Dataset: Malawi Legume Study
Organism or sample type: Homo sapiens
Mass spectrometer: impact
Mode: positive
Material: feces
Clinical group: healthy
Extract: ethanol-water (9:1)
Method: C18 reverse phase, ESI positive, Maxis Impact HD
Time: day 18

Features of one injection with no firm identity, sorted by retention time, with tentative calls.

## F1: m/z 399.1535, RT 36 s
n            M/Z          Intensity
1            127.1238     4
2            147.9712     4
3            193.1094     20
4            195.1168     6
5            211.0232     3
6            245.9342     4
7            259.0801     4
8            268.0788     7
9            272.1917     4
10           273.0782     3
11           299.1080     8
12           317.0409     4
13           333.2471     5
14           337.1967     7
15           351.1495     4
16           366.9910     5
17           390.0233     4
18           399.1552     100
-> Precursor loses CH4S to 351.1495. Fragments with one fitting formula: 127.1238 C7H15N2+.

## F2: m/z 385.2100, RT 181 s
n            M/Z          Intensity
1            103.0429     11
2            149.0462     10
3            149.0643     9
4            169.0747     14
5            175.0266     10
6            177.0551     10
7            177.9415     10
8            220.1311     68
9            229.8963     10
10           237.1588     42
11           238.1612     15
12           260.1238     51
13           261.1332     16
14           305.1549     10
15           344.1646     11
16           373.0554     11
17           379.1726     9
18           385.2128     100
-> Tentative composition C22H29N2O4+. This scan alone may not settle the call.

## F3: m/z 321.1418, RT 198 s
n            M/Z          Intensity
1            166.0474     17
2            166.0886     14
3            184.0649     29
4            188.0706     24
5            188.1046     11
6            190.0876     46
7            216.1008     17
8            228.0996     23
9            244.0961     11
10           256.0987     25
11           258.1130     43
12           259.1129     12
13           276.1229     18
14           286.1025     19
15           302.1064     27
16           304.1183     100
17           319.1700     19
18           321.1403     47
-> No annotation.

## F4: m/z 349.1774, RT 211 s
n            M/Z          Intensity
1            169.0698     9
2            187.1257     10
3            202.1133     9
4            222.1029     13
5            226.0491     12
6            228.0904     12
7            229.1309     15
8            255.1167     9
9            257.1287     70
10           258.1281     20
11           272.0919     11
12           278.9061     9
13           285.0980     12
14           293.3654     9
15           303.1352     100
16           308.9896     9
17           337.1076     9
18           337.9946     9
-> Precursor loses C2H6O to 303.1352, C6H10O5 to 187.1257. Tentative composition C18H25N2O5+. This scan alone may not settle the call.

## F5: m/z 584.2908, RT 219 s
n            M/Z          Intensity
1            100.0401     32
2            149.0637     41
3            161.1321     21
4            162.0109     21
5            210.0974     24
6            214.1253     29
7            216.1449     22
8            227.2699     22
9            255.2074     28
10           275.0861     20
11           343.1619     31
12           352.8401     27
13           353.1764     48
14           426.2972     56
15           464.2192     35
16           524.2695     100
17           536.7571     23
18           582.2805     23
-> Precursor loses C2H4O2 to 524.2695. Fragments with one fitting formula: 100.0401 C4H6NO2+.

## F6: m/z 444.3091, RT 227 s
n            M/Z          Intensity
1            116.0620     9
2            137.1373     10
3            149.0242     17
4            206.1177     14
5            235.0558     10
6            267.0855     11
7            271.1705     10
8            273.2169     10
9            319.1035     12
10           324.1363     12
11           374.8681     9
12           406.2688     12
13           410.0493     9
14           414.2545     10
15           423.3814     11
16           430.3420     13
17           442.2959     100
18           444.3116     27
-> Tentative formulas, best first: C27H42NO4+ 0.42.

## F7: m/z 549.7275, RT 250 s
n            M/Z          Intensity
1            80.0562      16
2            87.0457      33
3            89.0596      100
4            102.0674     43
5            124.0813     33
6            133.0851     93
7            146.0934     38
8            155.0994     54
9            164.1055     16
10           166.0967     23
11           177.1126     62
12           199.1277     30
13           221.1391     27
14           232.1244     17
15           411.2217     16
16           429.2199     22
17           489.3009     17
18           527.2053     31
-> Fragments with one fitting formula: 89.0596 C4H9O2+. Possible markers: 89.0596 (polyethylene glycol unit).

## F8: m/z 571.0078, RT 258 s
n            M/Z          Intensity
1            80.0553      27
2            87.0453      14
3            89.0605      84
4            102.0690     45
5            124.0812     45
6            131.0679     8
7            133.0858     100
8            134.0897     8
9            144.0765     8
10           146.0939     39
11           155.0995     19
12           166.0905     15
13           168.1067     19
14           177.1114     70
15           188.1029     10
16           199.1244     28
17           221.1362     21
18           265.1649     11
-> Fragments with one fitting formula: 89.0605 C4H9O2+, 87.0453 C4H7O2+. Possible markers: 89.0605 (polyethylene glycol unit).

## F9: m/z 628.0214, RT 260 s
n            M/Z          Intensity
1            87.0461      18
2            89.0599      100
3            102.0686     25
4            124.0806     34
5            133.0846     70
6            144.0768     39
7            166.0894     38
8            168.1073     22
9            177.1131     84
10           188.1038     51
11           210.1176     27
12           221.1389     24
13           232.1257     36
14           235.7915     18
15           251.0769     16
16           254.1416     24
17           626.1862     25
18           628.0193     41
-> Fragments with one fitting formula: 89.0599 C4H9O2+. Possible markers: 89.0599 (polyethylene glycol unit).

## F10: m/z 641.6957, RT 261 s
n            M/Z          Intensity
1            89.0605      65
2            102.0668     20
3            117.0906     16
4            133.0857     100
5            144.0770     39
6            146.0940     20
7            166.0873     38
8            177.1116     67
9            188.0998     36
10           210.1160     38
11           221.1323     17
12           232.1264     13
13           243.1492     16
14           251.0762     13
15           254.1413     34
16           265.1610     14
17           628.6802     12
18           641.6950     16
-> Fragments with one fitting formula: 89.0605 C4H9O2+. Possible markers: 89.0605 (polyethylene glycol unit).

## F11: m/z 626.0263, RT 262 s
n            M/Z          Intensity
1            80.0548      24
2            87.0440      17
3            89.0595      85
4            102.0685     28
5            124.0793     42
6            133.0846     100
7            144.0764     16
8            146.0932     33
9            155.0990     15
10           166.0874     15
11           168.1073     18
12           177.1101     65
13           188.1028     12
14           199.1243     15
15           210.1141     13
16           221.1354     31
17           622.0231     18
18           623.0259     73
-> Fragments with one fitting formula: 89.0595 C4H9O2+, 87.0440 C4H7O2+. Possible markers: 89.0595 (polyethylene glycol unit).

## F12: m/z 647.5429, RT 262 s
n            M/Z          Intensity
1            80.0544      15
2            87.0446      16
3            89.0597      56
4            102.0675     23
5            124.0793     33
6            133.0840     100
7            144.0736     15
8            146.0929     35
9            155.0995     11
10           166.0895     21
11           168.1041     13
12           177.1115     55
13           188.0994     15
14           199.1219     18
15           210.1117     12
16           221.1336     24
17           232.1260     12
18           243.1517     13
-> Fragments with one fitting formula: 89.0597 C4H9O2+, 87.0446 C4H7O2+. Possible markers: 89.0597 (polyethylene glycol unit).

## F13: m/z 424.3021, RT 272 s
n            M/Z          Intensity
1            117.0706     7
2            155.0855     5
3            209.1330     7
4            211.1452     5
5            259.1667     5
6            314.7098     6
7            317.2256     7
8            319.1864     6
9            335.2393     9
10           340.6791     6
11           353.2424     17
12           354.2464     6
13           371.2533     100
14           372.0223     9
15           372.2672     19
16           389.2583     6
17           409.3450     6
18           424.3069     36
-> Fragments with one fitting formula: 155.0855 C12H11+, 117.0706 C9H9+. Tentative formulas, best first: C21H47NO3PS+ 0.09.

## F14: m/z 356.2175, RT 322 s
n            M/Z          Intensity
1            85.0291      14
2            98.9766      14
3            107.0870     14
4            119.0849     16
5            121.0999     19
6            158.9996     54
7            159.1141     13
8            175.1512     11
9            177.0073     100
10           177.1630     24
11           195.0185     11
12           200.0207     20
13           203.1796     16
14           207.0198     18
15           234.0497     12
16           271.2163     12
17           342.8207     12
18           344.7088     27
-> Fragments with one fitting formula: 85.0291 C4H5O2+.

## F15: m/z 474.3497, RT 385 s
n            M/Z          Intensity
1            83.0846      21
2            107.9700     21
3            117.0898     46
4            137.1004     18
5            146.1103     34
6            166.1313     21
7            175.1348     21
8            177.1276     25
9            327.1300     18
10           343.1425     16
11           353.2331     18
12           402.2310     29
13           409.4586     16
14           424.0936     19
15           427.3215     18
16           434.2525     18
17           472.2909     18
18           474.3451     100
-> Fragments with one fitting formula: 83.0846 C6H11+.
